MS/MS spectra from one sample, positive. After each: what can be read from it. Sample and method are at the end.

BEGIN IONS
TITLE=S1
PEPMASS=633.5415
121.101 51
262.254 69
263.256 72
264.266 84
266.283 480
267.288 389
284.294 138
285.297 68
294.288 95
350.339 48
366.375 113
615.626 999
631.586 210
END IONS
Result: Best ion formula, uncertain: C38H74NaO5+. Another ion of the same compound would help confirm this. Retention time: 8.6 min.

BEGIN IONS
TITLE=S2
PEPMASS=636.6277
238.252 38
250.252 289 C17H32N+
264.267 156 C18H34N+
268.263 44 C17H34NO+
310.309 41 C20H40NO+
338.343 54 C22H44NO+
339.288 22
588.611 36
600.604 109 C41H78NO+ loss of 2 H2O
618.617 999 C41H80NO2+ loss of H2O
619.607 24
636.626 247 C41H82NO3+ precursor
END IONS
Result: A weak lead: Cer 41:1;O2, C41H81NO3, [M+H]+. Estimated probability 0.53. Retention time: 8.7 min.

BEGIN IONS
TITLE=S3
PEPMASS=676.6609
264.266 26
282.277 17
292.299 60 C20H38N+
300.292 18
310.311 52 C20H40NO+
328.316 30
341.307 23
584.567 29
640.642 38 C44H82NO+ loss of 2 H2O
643.611 51
658.585 41
658.647 849 C44H84NO2+ loss of H2O
676.658 999 C44H86NO3+ precursor
END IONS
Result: A weak lead: Cer 44:2;O2, C44H85NO3, [M+H]+. Estimated probability 0.97. Retention time: 8.8 min.

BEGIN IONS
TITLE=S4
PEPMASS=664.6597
280.298 50 C19H38N+
284.294 17
298.309 71 C19H40NO+
316.319 21
341.300 21
439.207 18
495.268 42
496.268 45
549.488 27
552.338 54
608.394 54
628.640 70 C43H82NO+ loss of 2 H2O
629.547 84
646.648 764 C43H84NO2+ loss of H2O
647.542 56
664.658 999 C43H86NO3+ precursor
END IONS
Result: A weak lead: Cer 43:1;O2, C43H85NO3, [M+H]+. Estimated probability 0.58. Retention time: 8.8 min.

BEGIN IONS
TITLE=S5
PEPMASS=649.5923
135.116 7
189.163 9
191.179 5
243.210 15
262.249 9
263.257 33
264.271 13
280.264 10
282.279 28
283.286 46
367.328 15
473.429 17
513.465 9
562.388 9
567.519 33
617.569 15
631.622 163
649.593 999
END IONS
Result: Best ion formula, uncertain: C45H77O2+. This scan alone may not settle the call. Retention time: 8.7 min.

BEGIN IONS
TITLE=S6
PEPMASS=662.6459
264.268 25
266.282 32
278.283 344 C19H36N+
296.293 70 C19H38NO+
339.285 21
525.886 23
614.613 23
626.620 84 C43H80NO+ loss of 2 H2O
644.633 999 C43H82NO2+ loss of H2O
662.645 421 C43H84NO3+ precursor
END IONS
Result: A weak lead: Cer 43:2;O2, C43H83NO3, [M+H]+. Estimated probability 0.59. Retention time: 8.6 min.

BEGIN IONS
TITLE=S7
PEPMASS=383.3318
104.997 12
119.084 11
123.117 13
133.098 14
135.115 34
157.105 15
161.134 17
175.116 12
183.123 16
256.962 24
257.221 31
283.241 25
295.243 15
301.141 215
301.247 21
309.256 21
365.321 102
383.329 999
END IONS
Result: Best ion formula, uncertain: C27H43O+. Retention time: 8.8 min.

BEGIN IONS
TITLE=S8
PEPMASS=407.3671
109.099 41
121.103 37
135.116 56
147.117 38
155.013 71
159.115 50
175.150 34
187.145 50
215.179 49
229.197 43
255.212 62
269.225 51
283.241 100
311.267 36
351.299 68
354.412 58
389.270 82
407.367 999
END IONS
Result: Best ion formula, uncertain: C30H47+. Retention time: 9.2 min.

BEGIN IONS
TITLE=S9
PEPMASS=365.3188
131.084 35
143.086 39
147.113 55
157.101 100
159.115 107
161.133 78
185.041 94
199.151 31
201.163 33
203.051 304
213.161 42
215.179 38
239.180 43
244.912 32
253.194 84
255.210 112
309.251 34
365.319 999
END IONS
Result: By mass alone: 161.133 C12H17+, 157.101 C12H13+. No formula scored well. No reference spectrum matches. Retention time: 9.5 min.

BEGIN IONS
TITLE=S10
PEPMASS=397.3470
119.084 34
121.100 27 C9H13+
127.112 49 C8H15O+
135.115 50
147.117 29 C11H15+
159.118 27
161.132 30 C12H17+
173.130 28
175.148 40 C13H19+
189.163 53 C14H21+
203.179 26 C15H23+
215.179 33 C16H23+
229.194 55 C17H25+
297.263 37
315.266 113 C22H35O+ loss of C6H10
327.269 62 C23H35O+ loss of C5H10
379.333 135 C28H43+ loss of H2O
397.347 999 C28H45O+ precursor
END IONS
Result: Composition C28H45O+; not identified further. This scan alone may not settle the call. Estimated probability 0.97. Retention time: 9.7 min.

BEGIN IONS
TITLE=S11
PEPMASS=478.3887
88.112 999 C5H14N+
338.378 23
427.827 25
438.505 267
478.390 461 C29H52NO4+ precursor
END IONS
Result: Best ion formula, uncertain: C29H52NO4+. Likely class: Steroids and steroid derivatives. Estimated probability 0.83. Retention time: 8.7 min.

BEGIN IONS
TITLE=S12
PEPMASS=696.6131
265.251 87 C18H33O+
282.283 110
311.294 355 C20H39O2+
327.214 59 C18H31O5+
328.325 74
369.296 110
395.314 596 C24H43O4+
397.330 716 C24H45O4+
423.348 547 C26H47O4+
425.367 68
577.523 501 C40H67NO+•
581.540 188
605.546 287 C39H73O4+ loss of C3H9NO2
605.568 151
660.673 116
661.604 158 C42H79NO4+•
678.674 999
679.573 64
END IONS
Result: Best ion formula, uncertain: C42H82NO6+. Estimated probability 0.78. Retention time: 9.1 min.

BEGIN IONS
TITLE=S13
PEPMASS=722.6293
265.253 34 C18H33O+
395.314 106 C24H43O4+
397.275 30
397.329 18
398.277 20
421.989 26
423.347 802 C26H47O4+
522.523 23
603.533 386 C39H71O4+
631.567 86 C41H75O4+ loss of C3H9NO2
687.620 27
705.485 17
722.629 999 C44H84NO6+ precursor
END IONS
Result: C44H84NO6+; most likely C44H80O6 as [M+NH4]+. No structure assigned. Likely class: Glycerolipids. Estimated probability 0.81. Retention time: 9.1 min.

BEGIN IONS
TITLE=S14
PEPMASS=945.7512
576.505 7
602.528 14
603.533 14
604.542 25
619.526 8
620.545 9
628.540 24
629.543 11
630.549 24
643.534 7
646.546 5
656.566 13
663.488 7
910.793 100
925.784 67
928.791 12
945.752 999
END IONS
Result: Best ion formula, uncertain: C59H102NaO7+. Another ion of the same compound would help confirm this. Retention time: 9.6 min.

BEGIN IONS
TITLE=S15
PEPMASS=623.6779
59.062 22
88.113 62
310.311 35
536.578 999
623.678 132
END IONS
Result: By mass alone: 88.113 C5H14N+. Formula candidates: C41H87N2O+ (78% of fragment height). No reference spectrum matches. Retention time: 8.9 min.

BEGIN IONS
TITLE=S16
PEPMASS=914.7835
205.196 10
327.249 13
339.290 18 C21H39O3+
569.453 12 C37H61O4+
573.478 11
589.482 32 C37H65O5+
591.497 243 C37H67O5+
599.506 10 C39H67O4+
601.519 25 C39H69O4+
603.525 26 C38H69NO4+•
615.500 122 C39H67O5+
617.516 16 C39H69O5+
627.535 72 C41H71O4+
629.552 38 C41H73O4+
641.514 12 C41H69O5+
879.739 13 C57H99O6+ loss of H2O + NH3
897.756 88 C57H101O7+ loss of NH3
914.781 999 C57H104NO7+ precursor
END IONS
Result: Best ion formula, uncertain: C57H104NO7+. Retention time: 9.6 min.

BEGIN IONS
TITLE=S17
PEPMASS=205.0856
63.929 22
78.953 32
84.995 21
121.030 109
122.939 59
149.022 999 C8H5O3+ loss of C4H8
150.948 31
163.966 113
169.962 37
170.967 33
END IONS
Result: Likely Monobutyl phthalate, CCCCOC(=O)c1ccccc1C(=O)O or a close isomer (C12H14O4, [M+H-H2O]+). Likely class: Benzene and substituted derivatives. Estimated probability 0.83. Retention time: 8.7 min.
Possible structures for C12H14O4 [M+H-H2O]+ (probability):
  Monobutyl phthalate, CCCCOC(=O)c1ccccc1C(=O)O (39%)
  something else (61%)

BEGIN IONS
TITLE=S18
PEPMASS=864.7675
311.254 12
519.441 61 C33H59O4+
549.484 36 C35H65O4+
565.482 467 C35H65O5+
577.518 370 C37H69O4+
591.497 320 C37H67O5+
593.453 14
593.515 12
595.472 14
601.516 11
619.525 12
621.491 14
847.678 14
847.736 55 C53H99O7+ loss of NH3
861.971 15
864.764 999 C53H102NO7+ precursor
END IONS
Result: Best ion formula, uncertain: C53H102NO7+. Retention time: 9.5 min.

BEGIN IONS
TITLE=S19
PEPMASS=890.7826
565.481 20
575.501 37 C37H67O4+
577.518 22
591.498 903 C37H67O5+
603.534 432 C39H71O4+
617.515 32
619.529 27
873.756 62 C55H101O7+ loss of NH3
890.781 999 C55H104NO7+ precursor
END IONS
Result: Best ion formula, uncertain: C55H104NO7+. Retention time: 9.6 min.

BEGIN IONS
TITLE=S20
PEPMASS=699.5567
120.968 12
253.249 6
395.318 7
421.322 7
575.517 10
579.532 88
579.561 6
601.517 112
603.528 20 C37H72NaO4+ loss of C5H4O2
625.514 6
681.659 15
697.387 22
699.557 999 C42H76NaO6+ precursor
END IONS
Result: Best ion formula, uncertain: C42H76NaO6+. Retention time: 8.8 min.

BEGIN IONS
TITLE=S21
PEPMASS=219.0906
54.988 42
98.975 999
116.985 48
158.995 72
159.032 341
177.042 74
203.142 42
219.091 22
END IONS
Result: Likely metal adduct ion. Estimated probability 0.71. Retention time: 9.0 min.

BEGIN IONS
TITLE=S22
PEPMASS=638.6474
102.127 52 C6H16N+
252.268 28 C17H34N+
264.270 174 C18H34N+
265.272 128
270.278 35 C17H36NO+
283.261 42 C18H35O2+
284.294 40 C18H38NO+
302.306 30 C18H40NO2+
311.298 26
327.337 25
339.289 103 C21H39O3+
368.397 21
565.569 30
593.597 27
603.533 135
620.634 401 C41H82NO2+ loss of H2O
621.625 59
638.648 999 C41H84NO3+ precursor
END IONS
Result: C41H84NO3+; most likely C41H83NO3 as [M+H]+. No structure assigned. Likely class: Sphingolipids. Estimated probability 0.78. Retention time: 8.9 min.

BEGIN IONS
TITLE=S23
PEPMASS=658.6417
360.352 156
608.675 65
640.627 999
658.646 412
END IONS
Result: Likely inorganic or metal-containing ion. Estimated probability 0.80. Retention time: 9.3 min.

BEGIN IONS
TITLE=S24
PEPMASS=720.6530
184.072 28
313.272 24
339.290 74 C21H39O3+
365.306 47 C23H41O3+
393.335 23
395.352 69 C25H47O3+
421.370 89 C27H49O3+
423.381 23
449.403 26
579.531 75 C37H71O4+
603.534 23
685.613 999 C45H81O4+ loss of H2O + NH3
703.623 118 C45H83O5+ loss of NH3
720.649 461 C45H86NO5+ precursor
END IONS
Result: Best ion formula, uncertain: C45H86NO5+. Retention time: 9.0 min.

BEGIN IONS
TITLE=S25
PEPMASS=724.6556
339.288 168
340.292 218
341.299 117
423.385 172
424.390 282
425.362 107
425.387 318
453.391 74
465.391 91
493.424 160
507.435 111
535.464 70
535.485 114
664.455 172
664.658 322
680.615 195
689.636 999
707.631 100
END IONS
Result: Best ion formula, uncertain: C48H86NO3+. Retention time: 9.3 min.

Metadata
Source: Homo sapiens
This injection: method: QTOF positive mode; strain: Huh7 Lok cell line; medium: delipidated serum DMEM; time: 24 h; genotype: PPP1R3B overexpression; dose: 200 uM; material: cells; treatment: oleic acid
Dataset: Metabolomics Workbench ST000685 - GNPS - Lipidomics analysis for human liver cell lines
